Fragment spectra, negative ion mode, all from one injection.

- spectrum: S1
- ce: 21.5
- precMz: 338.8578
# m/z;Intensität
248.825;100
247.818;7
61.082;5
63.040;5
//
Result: Likely inorganic or metal-containing ion. Confidence 0.65. Observed at 1140 s.

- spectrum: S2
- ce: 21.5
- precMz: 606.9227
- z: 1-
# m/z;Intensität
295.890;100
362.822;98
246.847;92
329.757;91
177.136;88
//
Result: Likely inorganic or metal-containing ion. Confidence 0.65. Observed at 294 s.

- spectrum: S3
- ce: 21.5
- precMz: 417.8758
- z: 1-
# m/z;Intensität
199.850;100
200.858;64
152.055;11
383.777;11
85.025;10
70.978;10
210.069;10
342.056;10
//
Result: Likely inorganic or metal-containing ion. Confidence 0.65. Observed at 1370 s.

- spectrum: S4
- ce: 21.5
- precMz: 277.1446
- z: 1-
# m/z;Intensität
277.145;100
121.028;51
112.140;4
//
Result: Ion formula probably C16H21O4-. A better scan would help confirm this. Observed at 637 s.

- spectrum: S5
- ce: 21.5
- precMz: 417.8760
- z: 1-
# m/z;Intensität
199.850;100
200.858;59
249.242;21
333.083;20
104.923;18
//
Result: Likely inorganic or metal-containing ion. Confidence 0.65. Observed at 1333 s.

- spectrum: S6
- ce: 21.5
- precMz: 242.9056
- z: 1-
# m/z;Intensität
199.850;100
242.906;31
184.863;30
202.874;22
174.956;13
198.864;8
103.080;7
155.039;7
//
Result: Likely inorganic or metal-containing ion. Confidence 0.80. Observed at 1367 s.

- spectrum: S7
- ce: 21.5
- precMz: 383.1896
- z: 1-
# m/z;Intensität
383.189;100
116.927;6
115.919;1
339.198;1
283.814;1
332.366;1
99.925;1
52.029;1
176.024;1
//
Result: Probably not a sample metabolite as such: iron adduct ion, FeC16H38NO3Cl-. Confidence 0.51. Observed at 486 s.

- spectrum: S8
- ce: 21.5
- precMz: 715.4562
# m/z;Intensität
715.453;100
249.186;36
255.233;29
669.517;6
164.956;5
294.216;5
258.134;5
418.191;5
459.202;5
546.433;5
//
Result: Ion formula probably C38H68O10P-. Confidence 0.80. Observed at 582 s.
Peaks:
  249.186 C16H25O2-
  255.233 C16H31O2-
  715.453 C38H68O10P- (precursor)

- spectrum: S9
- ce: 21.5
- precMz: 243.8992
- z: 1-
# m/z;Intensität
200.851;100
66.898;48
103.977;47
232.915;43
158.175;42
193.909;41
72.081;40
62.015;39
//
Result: Likely inorganic or metal-containing ion. Confidence 0.65. Observed at 1009 s.

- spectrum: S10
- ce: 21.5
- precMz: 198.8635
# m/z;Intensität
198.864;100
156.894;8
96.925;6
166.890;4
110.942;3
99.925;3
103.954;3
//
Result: Likely inorganic or metal-containing ion. Confidence 0.80. Observed at 1442 s.

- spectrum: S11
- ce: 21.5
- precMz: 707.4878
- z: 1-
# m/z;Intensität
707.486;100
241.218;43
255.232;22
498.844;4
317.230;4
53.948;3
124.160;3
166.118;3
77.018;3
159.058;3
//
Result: C37H72O10P-; most likely C37H73O10P as [M-H]-. No structure assigned. Confidence 0.80. Observed at 747 s.
Peaks:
  241.218 C15H29O2-
  255.232 C16H31O2-
  707.486 C37H72O10P- (precursor)

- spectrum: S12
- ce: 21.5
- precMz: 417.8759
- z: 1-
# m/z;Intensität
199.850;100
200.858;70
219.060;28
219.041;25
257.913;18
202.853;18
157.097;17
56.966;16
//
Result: Likely inorganic or metal-containing ion. Confidence 0.65. Observed at 1404 s.

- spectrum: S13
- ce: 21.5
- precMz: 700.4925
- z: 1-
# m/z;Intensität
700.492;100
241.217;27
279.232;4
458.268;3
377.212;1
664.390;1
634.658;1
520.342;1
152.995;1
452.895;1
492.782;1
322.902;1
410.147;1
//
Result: C38H71NO8P-; most likely C38H72NO8P as [M-H]-. No structure assigned. Class: Glycerophospholipids. Confidence 1.00. Observed at 587 s.
Peaks:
  152.995 C3H6O5P-
  241.217 C15H29O2-
  279.232 C18H31O2-
  377.212 C25H29O3-
  458.268 C23H41NO6P-
  520.342 C26H51NO7P-
  700.492 C38H71NO8P- (precursor)
Candidates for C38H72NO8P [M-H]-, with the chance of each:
  CCCCCC=CCC=CCCCCCCCC(=O)NCCOP(=O)(O)OCC(O)COC(=O)CCCCCCCCCCCCCC 0.29
  something else 0.71

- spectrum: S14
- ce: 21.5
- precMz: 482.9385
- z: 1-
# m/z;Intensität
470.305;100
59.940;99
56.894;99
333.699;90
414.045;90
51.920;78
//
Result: Likely inorganic or metal-containing ion. Confidence 0.65. Observed at 207 s.

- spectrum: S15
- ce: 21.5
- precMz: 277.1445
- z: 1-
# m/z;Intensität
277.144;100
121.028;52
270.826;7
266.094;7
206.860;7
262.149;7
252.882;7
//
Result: Ion formula probably C16H21O4-. Observed at 736 s.

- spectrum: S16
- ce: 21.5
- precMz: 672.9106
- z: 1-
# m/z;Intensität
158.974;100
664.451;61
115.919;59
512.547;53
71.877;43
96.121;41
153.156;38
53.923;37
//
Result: Likely inorganic or metal-containing ion. Confidence 0.65. Observed at 365 s.

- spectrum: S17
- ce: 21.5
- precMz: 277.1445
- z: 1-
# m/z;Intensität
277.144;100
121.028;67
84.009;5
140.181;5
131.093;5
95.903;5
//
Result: C16H21O4-; most likely C16H22O4 as [M-H]-. No structure assigned. Observed at 701 s.

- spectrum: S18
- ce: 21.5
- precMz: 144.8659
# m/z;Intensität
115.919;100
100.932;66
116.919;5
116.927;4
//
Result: Likely inorganic or metal-containing ion. Confidence 0.80. The spectrum may be mixed. Observed at 1295 s.

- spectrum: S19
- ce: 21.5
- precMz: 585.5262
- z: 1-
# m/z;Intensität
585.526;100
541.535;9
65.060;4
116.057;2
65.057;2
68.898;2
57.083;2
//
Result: C39H69O3-; most likely C39H70O3 as [M-H]-. No structure assigned. Observed at 1333 s.

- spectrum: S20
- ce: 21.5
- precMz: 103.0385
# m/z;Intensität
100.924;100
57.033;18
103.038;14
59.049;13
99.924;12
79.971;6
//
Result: Not annotated. The spectrum may be mixed. Observed at 97 s.

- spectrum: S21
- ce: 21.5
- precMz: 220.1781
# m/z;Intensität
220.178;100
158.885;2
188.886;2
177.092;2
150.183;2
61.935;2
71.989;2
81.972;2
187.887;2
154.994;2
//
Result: Likely inorganic or metal-containing ion. A better scan would help confirm this. Confidence 0.78. Observed at 180 s.

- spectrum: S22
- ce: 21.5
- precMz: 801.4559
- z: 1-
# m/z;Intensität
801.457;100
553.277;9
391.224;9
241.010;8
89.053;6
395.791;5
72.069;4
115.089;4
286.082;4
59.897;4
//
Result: C41H70O13P-; most likely C41H71O13P as [M-H]-. No structure assigned. Confidence 0.72. Observed at 533 s.
Peaks:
  391.224 C19H36O6P-
  553.277 C25H46O11P-
  801.457 C41H70O13P- (precursor)

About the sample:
Sample origin: Solanum lycopersicum
MS platform: Thermo Q Exactive Plus Orbitrap
Sample metadata: method: C30 reversed phase, negative mode; strain: Moneymaker; material: roots; extract: isopropanol/chloroform/methanol lipid extraction; treatment: hypoxia (48 h waterlogging); chromatography: Reversed phase; Thermo Accucore C30 (150 x 2.1mm,2.6um)
Title: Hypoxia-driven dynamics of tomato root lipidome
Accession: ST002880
